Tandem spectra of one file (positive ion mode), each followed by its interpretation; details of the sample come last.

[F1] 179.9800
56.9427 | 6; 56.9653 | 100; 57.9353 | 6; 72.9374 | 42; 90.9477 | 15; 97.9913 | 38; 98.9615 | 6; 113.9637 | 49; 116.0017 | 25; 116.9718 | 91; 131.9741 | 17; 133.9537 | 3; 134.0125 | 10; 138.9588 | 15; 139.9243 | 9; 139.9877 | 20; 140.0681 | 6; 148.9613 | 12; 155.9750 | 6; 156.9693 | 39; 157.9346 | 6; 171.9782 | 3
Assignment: Likely inorganic or metal-containing ion. It comes off at 5.7 min.

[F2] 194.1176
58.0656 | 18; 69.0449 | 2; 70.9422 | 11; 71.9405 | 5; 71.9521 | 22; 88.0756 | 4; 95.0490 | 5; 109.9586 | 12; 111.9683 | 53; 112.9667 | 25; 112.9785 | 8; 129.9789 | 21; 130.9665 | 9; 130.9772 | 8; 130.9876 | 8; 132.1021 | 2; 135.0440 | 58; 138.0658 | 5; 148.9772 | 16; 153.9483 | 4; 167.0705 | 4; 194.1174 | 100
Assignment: Mass differences fit C3H9N to 135.0440. Main product ions: 135.0440 C8H7O2+, 95.0490 C6H7O+, 88.0756 C4H10NO+, 58.0656 C3H8N+. C11H16NO2+; most likely C11H16NO2 as [M]+. No structure assigned. It comes off at 5.8 min.

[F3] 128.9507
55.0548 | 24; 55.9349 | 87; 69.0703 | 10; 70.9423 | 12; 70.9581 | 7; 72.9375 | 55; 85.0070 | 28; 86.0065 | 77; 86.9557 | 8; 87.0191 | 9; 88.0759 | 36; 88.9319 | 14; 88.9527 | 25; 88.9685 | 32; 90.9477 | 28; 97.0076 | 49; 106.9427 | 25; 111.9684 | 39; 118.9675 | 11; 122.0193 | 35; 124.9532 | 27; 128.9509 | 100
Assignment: Likely inorganic or metal-containing ion. It comes off at 5.9 min.

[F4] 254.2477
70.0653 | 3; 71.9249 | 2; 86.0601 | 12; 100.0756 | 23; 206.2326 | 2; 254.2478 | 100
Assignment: Fragments: 100.0756 C5H10NO+, 86.0601 C4H8NO+, 70.0653 C4H8N+. C16H32NO+; most likely C16H31NO as [M+H]+. No structure assigned. It comes off at 5.2 min.
Candidates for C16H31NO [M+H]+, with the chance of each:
C=CN1CCOCC1CCCC(CCC)CCC (in silico): 0.07
1-Dodecyl-2-pyrrolidinone, CCCCCCCCCCCCN1CCCC1=O: 0.03
none of these: 0.90

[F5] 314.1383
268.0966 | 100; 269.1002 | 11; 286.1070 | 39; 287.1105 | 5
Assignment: Mass differences fit C2H4 to 286.1070, C2H6O to 268.0966. Peaks explained: 286.1070 C16H16NO4+, 268.0966 C16H14NO3+. Likely Coumarin 314, CCOC(=O)c1cc2cc3c4c(c2oc1=O)CCCN4CCC3 (C18H19NO4, [M+H]+). Class: Coumarins and derivatives. It comes off at 5.5 min.
Candidates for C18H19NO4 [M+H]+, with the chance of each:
Coumarin 314, CCOC(=O)c1cc2cc3c4c(c2oc1=O)CCCN4CCC3: 0.89
none of these: 0.11

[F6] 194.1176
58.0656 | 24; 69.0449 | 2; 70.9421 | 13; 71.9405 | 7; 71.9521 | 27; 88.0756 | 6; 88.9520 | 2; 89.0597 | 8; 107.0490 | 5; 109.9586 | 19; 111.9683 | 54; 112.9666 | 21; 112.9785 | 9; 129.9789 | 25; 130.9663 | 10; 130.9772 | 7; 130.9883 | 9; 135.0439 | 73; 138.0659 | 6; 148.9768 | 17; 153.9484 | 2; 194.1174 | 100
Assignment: Mass differences fit C3H9N to 135.0439. Fragments: 135.0439 C8H7O2+, 58.0656 C3H8N+. C11H16NO2+; most likely C11H16NO2 as [M]+. No structure assigned. It comes off at 5.4 min.

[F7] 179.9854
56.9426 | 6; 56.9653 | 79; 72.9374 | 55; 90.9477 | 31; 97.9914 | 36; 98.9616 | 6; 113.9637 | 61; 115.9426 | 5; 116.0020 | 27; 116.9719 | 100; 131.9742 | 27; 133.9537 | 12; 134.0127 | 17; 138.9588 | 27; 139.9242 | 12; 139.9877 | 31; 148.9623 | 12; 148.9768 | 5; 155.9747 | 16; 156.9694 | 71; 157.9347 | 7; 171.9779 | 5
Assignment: Likely inorganic or metal-containing ion. It comes off at 5.3 min.

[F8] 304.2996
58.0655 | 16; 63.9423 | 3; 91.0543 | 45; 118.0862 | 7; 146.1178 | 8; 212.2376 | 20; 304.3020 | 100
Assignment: Ranked ion formulas (unconfirmed): C21H38N+ 0.84. If C21H38N+: fragment formulas: 212.2376 C14H30N+, 91.0543 C7H7+, 58.0655 C3H8N+. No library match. It comes off at 5.7 min.

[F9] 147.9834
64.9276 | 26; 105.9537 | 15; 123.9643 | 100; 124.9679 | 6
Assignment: Likely inorganic or metal-containing ion. It comes off at 5.7 min.

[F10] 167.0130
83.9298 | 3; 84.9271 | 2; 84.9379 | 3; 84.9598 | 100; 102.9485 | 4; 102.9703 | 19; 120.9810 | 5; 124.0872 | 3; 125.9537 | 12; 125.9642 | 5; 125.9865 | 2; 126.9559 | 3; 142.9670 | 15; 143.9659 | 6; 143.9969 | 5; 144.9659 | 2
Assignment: Likely inorganic or metal-containing ion. It comes off at 5.3 min.

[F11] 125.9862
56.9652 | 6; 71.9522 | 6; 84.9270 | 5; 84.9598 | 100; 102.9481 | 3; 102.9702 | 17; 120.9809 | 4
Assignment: Likely calcium adduct ion: CaC3H4NO2+. It comes off at 5.4 min.

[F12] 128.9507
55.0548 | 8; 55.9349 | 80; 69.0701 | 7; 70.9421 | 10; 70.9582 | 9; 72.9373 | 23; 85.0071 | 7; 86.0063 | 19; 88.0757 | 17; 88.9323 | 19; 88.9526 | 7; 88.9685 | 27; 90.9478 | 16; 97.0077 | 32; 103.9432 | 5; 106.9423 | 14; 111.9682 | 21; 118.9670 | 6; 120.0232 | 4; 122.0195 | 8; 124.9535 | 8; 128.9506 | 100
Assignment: Likely inorganic or metal-containing ion. It comes off at 5.3 min.

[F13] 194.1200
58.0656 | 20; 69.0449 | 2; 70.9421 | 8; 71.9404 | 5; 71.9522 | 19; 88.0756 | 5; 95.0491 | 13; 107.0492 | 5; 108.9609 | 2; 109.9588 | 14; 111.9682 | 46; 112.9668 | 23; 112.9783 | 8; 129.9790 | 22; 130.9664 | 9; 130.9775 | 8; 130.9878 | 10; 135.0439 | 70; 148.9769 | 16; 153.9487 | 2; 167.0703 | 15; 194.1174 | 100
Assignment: C11H16NO2+; most likely C11H15NO2 as [M+H]+. No structure assigned. It comes off at 5.6 min.

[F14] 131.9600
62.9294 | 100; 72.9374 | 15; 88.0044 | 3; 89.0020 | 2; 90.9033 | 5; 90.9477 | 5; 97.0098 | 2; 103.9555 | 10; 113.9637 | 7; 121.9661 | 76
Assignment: Likely inorganic or metal-containing ion. It comes off at 5.7 min.

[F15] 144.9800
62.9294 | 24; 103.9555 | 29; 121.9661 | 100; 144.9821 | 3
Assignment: Likely inorganic or metal-containing ion. This scan alone may not settle the call. It comes off at 5.3 min.

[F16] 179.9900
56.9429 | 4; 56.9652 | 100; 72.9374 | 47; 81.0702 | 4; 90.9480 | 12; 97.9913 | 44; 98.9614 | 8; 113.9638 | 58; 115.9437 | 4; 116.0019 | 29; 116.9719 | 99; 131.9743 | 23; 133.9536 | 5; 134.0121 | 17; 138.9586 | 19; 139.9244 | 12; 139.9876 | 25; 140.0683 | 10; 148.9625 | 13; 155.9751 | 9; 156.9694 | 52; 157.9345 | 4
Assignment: Likely inorganic or metal-containing ion. It comes off at 5.5 min.

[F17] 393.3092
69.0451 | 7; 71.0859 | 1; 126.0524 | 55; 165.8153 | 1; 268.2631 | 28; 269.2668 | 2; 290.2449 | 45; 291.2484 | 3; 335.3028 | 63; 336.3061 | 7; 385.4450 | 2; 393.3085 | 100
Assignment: Assigned ions: 335.3028 C19H40N2NaO+, 290.2449 C17H33NNaO+, 268.2631 C17H34NO+, 126.0524 C4H9NNaO2+, 69.0451 C3H5N2+. [M+Na]+ of C21H42N2O3; probably Myristamidopropyl betaine, CCCCCCCCCCCCCC(=O)NCCC[N+](C)(C)CC(=O)[O-] or a near isomer. It comes off at 5.6 min.
Candidates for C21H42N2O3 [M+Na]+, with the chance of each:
Myristamidopropyl betaine, CCCCCCCCCCCCCC(=O)NCCC[N+](C)(C)CC(=O)[O-]: 0.74
none of these: 0.26

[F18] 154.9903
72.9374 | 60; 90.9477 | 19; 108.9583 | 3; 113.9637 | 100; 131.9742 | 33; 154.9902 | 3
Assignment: Likely inorganic or metal-containing ion. It comes off at 5.3 min.

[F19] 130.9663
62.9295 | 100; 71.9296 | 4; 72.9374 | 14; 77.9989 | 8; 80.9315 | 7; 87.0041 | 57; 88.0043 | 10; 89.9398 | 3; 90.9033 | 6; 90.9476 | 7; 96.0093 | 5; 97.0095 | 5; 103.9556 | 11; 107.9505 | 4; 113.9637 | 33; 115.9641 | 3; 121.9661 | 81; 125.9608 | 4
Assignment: Likely inorganic or metal-containing ion. It comes off at 5.9 min.

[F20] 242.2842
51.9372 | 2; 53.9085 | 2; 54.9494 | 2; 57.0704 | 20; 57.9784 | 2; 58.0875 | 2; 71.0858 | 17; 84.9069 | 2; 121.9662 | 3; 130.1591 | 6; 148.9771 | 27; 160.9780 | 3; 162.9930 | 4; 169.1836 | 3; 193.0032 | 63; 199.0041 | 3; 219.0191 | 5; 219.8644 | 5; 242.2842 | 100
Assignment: Fragments: 130.1591 C8H20N+, 71.0858 C5H11+, 57.0704 C4H9+. Composition C16H36N+; not identified further. It comes off at 5.5 min.

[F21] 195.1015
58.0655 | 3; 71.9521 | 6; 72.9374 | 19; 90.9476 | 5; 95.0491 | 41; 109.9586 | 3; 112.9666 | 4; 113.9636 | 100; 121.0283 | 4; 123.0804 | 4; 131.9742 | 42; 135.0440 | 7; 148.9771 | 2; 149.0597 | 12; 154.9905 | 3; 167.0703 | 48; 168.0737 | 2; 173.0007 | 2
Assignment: Mass differences fit C2H4 to 167.0703, C2H6O to 149.0597. Main product ions: 167.0703 C9H11O3+, 95.0491 C6H7O+. C11H15O3+; most likely C11H14O3 as [M+H]+. No structure assigned. Some main peaks are unassigned, so the spectrum may be mixed. It comes off at 5.6 min.

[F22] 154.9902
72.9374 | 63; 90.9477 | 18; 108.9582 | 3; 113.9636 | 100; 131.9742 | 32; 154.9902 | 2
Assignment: Likely inorganic or metal-containing ion. It comes off at 5.7 min.

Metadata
Acquired on: Q Exactive
Preparation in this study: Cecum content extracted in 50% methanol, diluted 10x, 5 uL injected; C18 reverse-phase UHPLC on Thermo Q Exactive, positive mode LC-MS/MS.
Run type: standard
Material: standard mix
Method: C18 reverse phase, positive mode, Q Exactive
Project: CMI - SEED - Cecum Metabolomics
Repository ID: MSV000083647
